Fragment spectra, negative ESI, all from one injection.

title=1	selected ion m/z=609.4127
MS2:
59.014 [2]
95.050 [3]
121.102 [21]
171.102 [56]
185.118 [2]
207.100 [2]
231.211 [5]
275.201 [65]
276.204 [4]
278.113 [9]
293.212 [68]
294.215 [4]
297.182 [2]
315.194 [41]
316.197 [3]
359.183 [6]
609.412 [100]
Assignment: Low-mass fragments fit 121.102 C9H13-. Candidate ion formulas, none certain: C33H57N2O8-, score 0.48. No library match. Energy setting: 27.5.

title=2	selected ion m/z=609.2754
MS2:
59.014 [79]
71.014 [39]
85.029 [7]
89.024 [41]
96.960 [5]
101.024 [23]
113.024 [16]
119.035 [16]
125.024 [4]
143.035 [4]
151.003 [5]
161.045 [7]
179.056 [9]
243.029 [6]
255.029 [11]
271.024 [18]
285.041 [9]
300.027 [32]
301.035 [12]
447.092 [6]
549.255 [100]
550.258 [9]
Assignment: Ion formula probably C27H45O15-. Energy setting: 27.5.
Fragment ions: m/z 549.255 C25H41O13- loss of C2H4O2; m/z 301.035 C15H9O7-; m/z 300.027 C15H8O7-•; m/z 285.041 C15H9O6-; m/z 179.056 C6H11O6-; m/z 161.045 C6H9O5-; m/z 143.035 C6H7O4-; m/z 125.024 C6H5O3-; m/z 119.035 C4H7O4-; m/z 113.024 C5H5O3-; m/z 101.024 C4H5O3-; m/z 89.024 C3H5O3-; m/z 85.029 C4H5O2-; m/z 71.014 C3H3O2-; m/z 59.014 C2H3O2-

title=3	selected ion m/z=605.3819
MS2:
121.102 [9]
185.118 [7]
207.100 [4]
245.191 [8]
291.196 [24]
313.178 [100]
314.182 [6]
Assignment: Low-mass fragments fit 121.102 C9H13-. Candidate ion formulas, none certain: C33H53N2O8-, score 0.22. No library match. Energy setting: 27.5.

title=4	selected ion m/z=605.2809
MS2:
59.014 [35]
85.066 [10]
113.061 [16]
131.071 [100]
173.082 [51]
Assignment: Candidate ion formulas, none certain: C28H45O14-, score 0.90. Assuming C28H45O14-: fragment formulas: 173.082 C8H13O4-, 131.071 C6H11O3-, 113.061 C6H9O2-, 85.066 C5H9O-, 59.014 C2H3O2-. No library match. Energy setting: 27.5.

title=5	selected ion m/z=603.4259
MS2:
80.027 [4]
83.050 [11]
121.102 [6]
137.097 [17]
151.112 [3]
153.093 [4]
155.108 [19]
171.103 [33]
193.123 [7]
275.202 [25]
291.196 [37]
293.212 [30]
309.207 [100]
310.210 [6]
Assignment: Candidate ion formulas, none certain: C36H59O7-, score 0.88. The first would be C36H60O7 as [M-H]-. Assuming C36H59O7-: main product ions: 309.207 C18H29O4-, 293.212 C18H29O3-, 291.196 C18H27O3-, 275.202 C18H27O2-, 193.123 C12H17O2-, 171.103 C9H15O3-, 155.108 C9H15O2-, 137.097 C9H13O-, 121.102 C9H13-, 83.050 C5H7O-. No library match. Energy setting: 27.5.

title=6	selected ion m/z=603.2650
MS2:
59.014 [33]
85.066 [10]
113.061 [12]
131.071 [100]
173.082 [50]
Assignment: Ion formula probably C28H43O14-. Energy setting: 27.5.
Fragment ions: m/z 173.082 C8H13O4-; m/z 131.071 C6H11O3-; m/z 113.061 C6H9O2-; m/z 85.066 C5H9O-; m/z 59.014 C2H3O2-

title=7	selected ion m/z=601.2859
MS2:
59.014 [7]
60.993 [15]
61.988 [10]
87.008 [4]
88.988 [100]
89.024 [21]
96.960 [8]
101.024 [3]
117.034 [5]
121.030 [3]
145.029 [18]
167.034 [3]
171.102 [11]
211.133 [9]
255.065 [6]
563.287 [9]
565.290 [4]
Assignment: Low-mass fragments fit 89.024 C3H5O3-, 59.014 C2H3O2-. Possible markers: 89.024 (lactate). Formula: undetermined. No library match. Energy setting: 27.5.

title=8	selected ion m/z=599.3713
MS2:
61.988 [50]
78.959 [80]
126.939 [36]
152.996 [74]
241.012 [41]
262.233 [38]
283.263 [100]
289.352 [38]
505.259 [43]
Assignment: Ion formula probably C32H56O8P-. Energy setting: 27.5.

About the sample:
Study organism: Salix chienii
Acquired on: Q Exactive
Project: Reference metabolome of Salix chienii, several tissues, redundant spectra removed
